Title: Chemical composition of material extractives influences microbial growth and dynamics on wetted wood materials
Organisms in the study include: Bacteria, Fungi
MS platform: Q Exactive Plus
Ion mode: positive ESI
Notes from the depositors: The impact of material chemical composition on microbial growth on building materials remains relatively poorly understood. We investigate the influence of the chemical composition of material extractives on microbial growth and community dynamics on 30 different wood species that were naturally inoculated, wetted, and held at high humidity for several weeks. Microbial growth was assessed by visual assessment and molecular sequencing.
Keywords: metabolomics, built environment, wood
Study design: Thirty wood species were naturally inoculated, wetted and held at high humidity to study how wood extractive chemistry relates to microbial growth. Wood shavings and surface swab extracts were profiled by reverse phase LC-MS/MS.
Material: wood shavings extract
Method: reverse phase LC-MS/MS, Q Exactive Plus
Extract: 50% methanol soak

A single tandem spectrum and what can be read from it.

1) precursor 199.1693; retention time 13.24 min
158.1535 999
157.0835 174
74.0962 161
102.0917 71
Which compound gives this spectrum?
Best ion formula, uncertain: C12H23O2+. Much of the strong signal is not assigned to this ion.
